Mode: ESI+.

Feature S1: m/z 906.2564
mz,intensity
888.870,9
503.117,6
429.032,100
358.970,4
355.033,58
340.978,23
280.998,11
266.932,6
Likely siloxane background ion. This scan alone may not settle the call. (p = 0.93). Eluted at 24.0 min.

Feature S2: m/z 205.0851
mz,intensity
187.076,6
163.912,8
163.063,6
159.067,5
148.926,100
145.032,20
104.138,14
Best ion formula, uncertain: C12H13O3+. This scan alone may not settle the call. Much of the strong signal is not assigned to this ion. Eluted at 24.0 min.

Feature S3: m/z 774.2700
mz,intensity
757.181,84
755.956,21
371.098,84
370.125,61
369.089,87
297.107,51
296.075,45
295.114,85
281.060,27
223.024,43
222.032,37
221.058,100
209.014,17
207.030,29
Likely siloxane background ion. This scan alone may not settle the call. (p = 0.93). Eluted at 23.8 min.

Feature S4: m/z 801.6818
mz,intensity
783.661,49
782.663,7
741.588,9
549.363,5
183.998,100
Best ion formula, uncertain: C46H94N2O6P+. This scan alone may not settle the call. Eluted at 23.9 min.

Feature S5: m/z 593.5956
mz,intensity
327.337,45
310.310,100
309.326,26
Likely CCCCCCCCCCCCCCCCCC(=O)NCCNC(=O)CCCCCCCCCCCCCCCCC or a close isomer (C38H76N2O2, [M+H]+). (p = 0.75). Eluted at 24.0 min.
Candidates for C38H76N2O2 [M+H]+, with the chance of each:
- CCCCCCCCCCCCCCCCCC(=O)NCCNC(=O)CCCCCCCCCCCCCCCCC, p=75%
- none of these, p=25%
Peak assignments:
- m/z 327.337 C20H43N2O+
- m/z 310.310 C20H40NO+
- m/z 309.326 C20H41N2+

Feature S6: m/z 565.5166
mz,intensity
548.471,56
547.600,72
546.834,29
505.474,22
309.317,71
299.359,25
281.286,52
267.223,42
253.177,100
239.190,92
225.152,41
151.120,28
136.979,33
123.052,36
Best ion formula, uncertain: C36H69O4+. This scan alone may not settle the call. Eluted at 23.7 min.

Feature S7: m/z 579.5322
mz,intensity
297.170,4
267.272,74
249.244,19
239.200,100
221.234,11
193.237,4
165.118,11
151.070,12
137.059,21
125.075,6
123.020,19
Ion formula C37H71O4+; adduct and structure open. This scan alone may not settle the call. Eluted at 24.1 min.

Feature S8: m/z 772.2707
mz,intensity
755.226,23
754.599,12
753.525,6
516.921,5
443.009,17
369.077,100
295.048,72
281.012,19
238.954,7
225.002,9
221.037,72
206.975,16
Likely siloxane background ion. This scan alone may not settle the call. (p = 0.93). Eluted at 23.8 min.

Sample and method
Acquired on: LTQ Velos ETD
Method: LC-MS/MS lipidomics, positive mode
Run type: pooled QC
Title: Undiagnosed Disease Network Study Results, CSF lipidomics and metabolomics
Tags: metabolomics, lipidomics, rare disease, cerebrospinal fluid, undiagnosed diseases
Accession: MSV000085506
